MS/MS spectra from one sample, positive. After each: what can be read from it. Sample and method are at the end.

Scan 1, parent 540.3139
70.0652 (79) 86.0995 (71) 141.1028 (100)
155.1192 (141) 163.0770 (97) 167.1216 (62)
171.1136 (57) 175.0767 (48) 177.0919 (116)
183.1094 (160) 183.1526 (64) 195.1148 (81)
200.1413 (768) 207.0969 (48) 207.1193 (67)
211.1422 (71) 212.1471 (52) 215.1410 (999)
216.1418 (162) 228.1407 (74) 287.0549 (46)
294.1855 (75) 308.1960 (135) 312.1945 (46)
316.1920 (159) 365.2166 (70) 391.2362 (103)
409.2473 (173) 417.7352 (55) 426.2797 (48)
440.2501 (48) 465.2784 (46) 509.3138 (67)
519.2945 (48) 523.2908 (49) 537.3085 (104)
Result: Low-mass fragments fit 155.1192 C8H15N2O+, 141.1028 C7H13N2O+, 70.0652 C4H8N+. No formula scored well. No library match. tR 241 s.

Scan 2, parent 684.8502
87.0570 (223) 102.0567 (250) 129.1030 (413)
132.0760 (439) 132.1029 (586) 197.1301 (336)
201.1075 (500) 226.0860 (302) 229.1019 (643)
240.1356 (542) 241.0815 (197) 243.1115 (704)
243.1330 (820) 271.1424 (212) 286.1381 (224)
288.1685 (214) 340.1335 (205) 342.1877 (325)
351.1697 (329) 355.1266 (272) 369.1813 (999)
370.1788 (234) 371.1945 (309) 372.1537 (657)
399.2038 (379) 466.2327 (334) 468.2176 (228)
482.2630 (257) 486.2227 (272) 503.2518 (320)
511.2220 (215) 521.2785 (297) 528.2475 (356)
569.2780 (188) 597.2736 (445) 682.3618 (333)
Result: Low-mass fragments fit 132.1029 C6H14NO2+, 129.1030 C6H13N2O+. No formula scored well. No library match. tR 242 s.

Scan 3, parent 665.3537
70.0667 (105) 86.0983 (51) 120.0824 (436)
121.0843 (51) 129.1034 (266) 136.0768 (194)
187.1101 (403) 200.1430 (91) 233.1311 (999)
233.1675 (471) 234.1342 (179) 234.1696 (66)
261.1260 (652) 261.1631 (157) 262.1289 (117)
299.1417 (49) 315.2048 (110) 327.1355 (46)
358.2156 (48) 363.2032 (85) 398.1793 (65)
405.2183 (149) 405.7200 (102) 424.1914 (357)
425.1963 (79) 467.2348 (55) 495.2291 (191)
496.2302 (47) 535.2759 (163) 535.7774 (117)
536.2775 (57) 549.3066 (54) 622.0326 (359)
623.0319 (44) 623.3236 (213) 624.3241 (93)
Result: Low-mass fragments fit 136.0768 C8H10NO+, 129.1034 C6H13N2O+. Often a marker: 136.0768 (tyrosine immonium); isomers are possible. No formula scored well. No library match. tR 244 s.

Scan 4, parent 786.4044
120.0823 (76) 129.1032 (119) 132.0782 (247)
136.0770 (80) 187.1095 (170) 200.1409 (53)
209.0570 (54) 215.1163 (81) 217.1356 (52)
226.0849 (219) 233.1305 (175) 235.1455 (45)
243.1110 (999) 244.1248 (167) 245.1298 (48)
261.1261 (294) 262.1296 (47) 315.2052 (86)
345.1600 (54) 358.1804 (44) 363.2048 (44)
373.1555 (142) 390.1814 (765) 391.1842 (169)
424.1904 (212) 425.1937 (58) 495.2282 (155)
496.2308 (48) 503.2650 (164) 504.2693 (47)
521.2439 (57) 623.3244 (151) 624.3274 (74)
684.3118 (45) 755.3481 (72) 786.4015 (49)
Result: Low-mass fragments fit 136.0770 C8H10NO+, 129.1032 C6H13N2O+. No formula scored well. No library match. tR 248 s.

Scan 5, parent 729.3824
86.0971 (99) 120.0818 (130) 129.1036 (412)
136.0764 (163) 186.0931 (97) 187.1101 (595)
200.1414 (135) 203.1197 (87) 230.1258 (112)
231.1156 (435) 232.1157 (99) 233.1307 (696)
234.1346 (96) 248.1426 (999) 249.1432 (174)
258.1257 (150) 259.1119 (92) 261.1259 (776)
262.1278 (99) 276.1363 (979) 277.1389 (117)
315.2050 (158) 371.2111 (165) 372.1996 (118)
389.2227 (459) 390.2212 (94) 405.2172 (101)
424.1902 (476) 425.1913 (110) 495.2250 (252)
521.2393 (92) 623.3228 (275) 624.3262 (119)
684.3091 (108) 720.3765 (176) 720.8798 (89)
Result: Low-mass fragments fit 136.0764 C8H10NO+, 120.0818 C8H10N+, 86.0971 C5H12N+. Often a marker: 136.0764 (tyrosine immonium); isomers are possible. No formula scored well. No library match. tR 249 s.

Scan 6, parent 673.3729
84.0464 (94) 101.0716 (355)[C4H9N2O+] 130.0660 (263)[C9H8N+]
132.1012 (214) 159.0940 (151) 183.1153 (147)
187.0878 (107)[C11H11N2O+] 200.1421 (169) 228.1356 (133)[C10H18N3O3+]
231.1726 (81) 269.1425 (398)[C17H19NO2+•] 270.1256 (720)
271.1310 (107) 287.1538 (798)[C20H19N2+] 288.1547 (169)
297.1330 (579) 298.1217 (689) 299.1249 (91)
315.1477 (966) 316.1531 (132) 341.2224 (282)
342.2185 (85)[C20H28N3O2+] 359.2314 (217) 398.1853 (96)
425.1978 (497)[C25H29O6+] 426.1833 (999) 427.1832 (227)
443.2069 (842) 444.2089 (212) 524.2684 (205)
525.2503 (138) 542.2775 (285) 543.2811 (116)
655.3629 (509) 656.3602 (161) 673.3726 (227)[C32H49N8O8+ precursor]
Result: Ion C32H49N8O8+, likely [M+H]+ of C32H48N8O8; structure open. Likely class: Polypeptides. tR 250 s.
Structure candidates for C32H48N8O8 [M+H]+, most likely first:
- CC(C)CC(NC(=O)C(NC(=O)C(CCC(N)=O)NC(=O)C(Cc1c[nH]c2ccccc12)NC(=O)C(N)CCC(N)=O)C(C)C)C(=O)O (in silico) 0.12
- none of these 0.88

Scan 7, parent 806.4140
70.0658 (27) 120.0809 (109)[C8H10N+] 141.1075 (27)
169.1008 (46)[C13H13+] 217.1360 (90) 219.1493 (70)[C13H19N2O+]
245.1160 (999)[C11H13N6O+] 246.1203 (127) 247.1462 (160)
248.1527 (25) 263.1430 (76)[C19H19O+] 264.1457 (42)
288.1744 (83)[C21H22N+] 296.1633 (52) 297.1713 (30)
316.1704 (41) 317.1714 (26) 318.1861 (79)[C22H24NO+]
341.1860 (29) 344.1997 (27) 389.2046 (27)
392.1852 (133) 415.2355 (90) 416.2408 (29)
489.2381 (413) 490.2390 (123) 534.3125 (71)
535.3257 (26) 560.2737 (159) 561.2852 (44)
562.3107 (115) 806.4113 (121)[C41H56N7O10+ precursor]
Result: [M+H]+ of C41H55N7O10; a weak lead is CC(NC(=O)C(NC(=O)C(N)Cc1ccccc1)C(C)C)C(=O)N1CCCC1C(=O)NC(Cc1ccccc1)C(=O)N1CCCC1C(=O)NC(CCC(=O)O)C(=O)O or something close to it. Likely class: Carboxylic acids and derivatives. tR 253 s.
Structure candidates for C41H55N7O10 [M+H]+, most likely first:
- CC(NC(=O)C(NC(=O)C(N)Cc1ccccc1)C(C)C)C(=O)N1CCCC1C(=O)NC(Cc1ccccc1)C(=O)N1CCCC1C(=O)NC(CCC(=O)O)C(=O)O 0.59
- none of these 0.41

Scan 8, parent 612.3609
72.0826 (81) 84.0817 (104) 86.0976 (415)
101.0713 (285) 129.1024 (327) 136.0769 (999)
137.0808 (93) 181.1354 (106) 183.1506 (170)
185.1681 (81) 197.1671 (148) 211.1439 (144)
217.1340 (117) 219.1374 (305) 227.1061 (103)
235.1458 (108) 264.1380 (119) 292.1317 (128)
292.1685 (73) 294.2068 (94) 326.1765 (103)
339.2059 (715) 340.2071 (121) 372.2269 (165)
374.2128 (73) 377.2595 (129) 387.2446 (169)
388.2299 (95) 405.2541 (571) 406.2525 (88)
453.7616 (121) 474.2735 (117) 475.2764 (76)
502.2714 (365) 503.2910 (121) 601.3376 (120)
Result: Low-mass fragments fit 136.0769 C8H10NO+, 101.0713 C4H9N2O+, 84.0817 C5H10N+. Often a marker: 136.0769 (tyrosine immonium); isomers are possible. No formula scored well. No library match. tR 254 s.

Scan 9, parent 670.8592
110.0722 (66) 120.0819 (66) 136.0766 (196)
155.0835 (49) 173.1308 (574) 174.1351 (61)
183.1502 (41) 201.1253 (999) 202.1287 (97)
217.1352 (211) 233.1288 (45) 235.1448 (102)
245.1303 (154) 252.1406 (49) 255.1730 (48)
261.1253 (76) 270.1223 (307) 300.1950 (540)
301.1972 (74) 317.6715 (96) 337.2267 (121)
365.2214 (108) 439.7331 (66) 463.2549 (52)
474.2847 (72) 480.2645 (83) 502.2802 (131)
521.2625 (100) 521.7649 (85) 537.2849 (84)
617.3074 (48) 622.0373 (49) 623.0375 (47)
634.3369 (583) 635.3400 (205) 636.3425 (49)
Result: Low-mass fragments fit 136.0766 C8H10NO+, 120.0819 C8H10N+. Often a marker: 136.0766 (tyrosine immonium); isomers are possible. No formula scored well. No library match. tR 256 s.

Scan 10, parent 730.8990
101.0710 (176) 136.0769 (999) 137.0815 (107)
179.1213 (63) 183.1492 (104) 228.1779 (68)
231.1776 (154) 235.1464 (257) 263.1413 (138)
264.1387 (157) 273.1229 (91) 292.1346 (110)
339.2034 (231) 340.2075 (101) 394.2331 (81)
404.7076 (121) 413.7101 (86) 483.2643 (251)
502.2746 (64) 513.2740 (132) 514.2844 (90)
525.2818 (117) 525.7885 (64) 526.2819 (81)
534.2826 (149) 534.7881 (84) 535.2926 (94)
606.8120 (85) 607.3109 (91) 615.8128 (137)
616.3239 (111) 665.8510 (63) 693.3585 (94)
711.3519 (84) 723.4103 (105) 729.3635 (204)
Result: Low-mass fragments fit 136.0769 C8H10NO+, 101.0710 C4H9N2O+. Often a marker: 136.0769 (tyrosine immonium); isomers are possible. No formula scored well. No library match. tR 257 s.

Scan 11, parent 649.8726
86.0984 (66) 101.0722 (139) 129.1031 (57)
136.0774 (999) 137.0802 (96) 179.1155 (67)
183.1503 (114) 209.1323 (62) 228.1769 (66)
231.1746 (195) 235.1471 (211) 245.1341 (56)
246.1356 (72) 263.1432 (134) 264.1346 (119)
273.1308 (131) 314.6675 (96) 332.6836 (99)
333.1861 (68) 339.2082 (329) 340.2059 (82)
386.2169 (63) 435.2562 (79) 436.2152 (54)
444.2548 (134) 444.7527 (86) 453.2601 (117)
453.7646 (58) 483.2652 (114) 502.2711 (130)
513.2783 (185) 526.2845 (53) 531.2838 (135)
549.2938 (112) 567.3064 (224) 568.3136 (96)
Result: Low-mass fragments fit 129.1031 C6H13N2O+. No formula scored well. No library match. tR 260 s.

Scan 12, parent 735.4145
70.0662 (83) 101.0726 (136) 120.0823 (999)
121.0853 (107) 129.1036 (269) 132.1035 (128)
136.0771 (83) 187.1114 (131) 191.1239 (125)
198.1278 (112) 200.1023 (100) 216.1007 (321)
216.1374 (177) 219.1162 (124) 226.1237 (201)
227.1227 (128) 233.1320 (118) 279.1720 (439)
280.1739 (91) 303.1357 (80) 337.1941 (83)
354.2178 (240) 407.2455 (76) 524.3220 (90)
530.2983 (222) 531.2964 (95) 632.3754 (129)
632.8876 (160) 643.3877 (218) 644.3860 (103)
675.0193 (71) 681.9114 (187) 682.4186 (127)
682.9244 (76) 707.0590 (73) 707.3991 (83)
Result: Low-mass fragments fit 70.0662 C4H8N+. No formula scored well. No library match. tR 266 s.

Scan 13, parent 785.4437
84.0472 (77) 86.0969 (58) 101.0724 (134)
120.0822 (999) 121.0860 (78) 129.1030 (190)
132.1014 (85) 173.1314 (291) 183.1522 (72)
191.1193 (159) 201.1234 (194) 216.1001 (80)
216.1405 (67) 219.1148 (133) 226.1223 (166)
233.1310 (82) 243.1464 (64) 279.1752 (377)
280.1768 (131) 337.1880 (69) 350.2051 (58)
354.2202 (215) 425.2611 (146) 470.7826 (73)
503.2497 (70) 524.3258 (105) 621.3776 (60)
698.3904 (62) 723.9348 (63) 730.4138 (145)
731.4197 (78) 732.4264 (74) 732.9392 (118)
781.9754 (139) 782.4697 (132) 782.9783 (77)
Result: Low-mass fragments fit 129.1030 C6H13N2O+, 86.0969 C5H12N+. No formula scored well. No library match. tR 269 s.

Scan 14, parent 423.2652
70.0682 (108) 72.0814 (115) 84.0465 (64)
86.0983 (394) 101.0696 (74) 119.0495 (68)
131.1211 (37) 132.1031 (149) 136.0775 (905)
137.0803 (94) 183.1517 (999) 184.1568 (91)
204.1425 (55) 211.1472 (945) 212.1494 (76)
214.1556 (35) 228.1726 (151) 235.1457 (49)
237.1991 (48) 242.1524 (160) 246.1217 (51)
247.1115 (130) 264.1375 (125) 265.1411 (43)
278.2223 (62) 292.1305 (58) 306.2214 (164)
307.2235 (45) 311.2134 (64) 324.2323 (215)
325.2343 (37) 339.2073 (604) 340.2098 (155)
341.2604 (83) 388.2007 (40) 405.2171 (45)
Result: Low-mass fragments fit 132.1031 C6H14NO2+, 72.0814 C4H10N+. No formula scored well. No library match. tR 270 s.

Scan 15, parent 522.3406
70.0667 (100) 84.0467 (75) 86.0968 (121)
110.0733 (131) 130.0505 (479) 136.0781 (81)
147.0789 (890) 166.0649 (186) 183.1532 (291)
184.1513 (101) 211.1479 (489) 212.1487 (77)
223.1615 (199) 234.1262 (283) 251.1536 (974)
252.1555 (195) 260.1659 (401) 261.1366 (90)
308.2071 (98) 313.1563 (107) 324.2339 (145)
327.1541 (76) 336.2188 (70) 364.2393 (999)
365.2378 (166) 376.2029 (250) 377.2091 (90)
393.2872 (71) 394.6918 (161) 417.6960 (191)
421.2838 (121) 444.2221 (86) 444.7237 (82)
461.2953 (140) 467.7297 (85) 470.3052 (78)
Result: Low-mass fragments fit 130.0505 C5H8NO3+, 86.0968 C5H12N+. No formula scored well. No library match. tR 285 s.

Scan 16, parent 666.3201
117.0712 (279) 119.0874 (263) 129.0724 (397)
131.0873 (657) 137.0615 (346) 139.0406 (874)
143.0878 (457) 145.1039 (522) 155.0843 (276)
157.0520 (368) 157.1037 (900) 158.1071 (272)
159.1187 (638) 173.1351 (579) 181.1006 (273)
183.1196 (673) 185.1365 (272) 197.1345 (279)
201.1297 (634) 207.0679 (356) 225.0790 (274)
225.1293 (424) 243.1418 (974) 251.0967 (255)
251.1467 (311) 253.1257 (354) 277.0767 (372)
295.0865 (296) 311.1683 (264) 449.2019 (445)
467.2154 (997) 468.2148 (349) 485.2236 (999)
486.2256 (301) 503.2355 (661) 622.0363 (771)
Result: No formula scored well. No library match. tR 290 s.

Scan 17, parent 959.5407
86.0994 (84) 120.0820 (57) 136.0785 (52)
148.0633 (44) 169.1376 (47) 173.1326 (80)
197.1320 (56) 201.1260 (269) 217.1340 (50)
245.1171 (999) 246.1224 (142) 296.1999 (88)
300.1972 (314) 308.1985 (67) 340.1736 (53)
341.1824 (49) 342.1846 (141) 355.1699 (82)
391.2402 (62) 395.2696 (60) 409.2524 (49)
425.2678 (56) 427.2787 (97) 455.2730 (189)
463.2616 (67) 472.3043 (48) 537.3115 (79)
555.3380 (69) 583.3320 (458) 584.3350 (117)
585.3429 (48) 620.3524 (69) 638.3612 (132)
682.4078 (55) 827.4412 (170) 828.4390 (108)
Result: Low-mass fragments fit 173.1326 C13H17+, 120.0820 C8H10N+. No formula scored well. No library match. tR 308 s.

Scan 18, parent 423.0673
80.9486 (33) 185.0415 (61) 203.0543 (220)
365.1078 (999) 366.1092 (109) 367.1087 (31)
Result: Candidate ion formulas, none certain: C14H21ClNaO11+, score 0.13. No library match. tR 690 s.

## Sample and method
Source given for the study: food fermentation metagenome
Instrument: maXis
Study design: Untargeted LC-MS/MS metabolomics of a plate of fermented food samples (pickles, yogurt, tempeh, miso, bread, chocolate, salami and others) from the Global FoodOmics project. Samples are ethanol extracts with no designed treatment comparison; foods differ by type.
Preparation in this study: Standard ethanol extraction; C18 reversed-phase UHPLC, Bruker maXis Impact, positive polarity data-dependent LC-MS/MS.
Method: maXis Impact, C18 RP-UHPLC, positive mode LC-MS/MS
Material: Yogurt_fruit_variety_whole_milk
Dose: 12 uL injection
Food description: strawberry greek yogurt
Extract: ethanol
Study: GFOP - Food - Plate4 fermented
Repository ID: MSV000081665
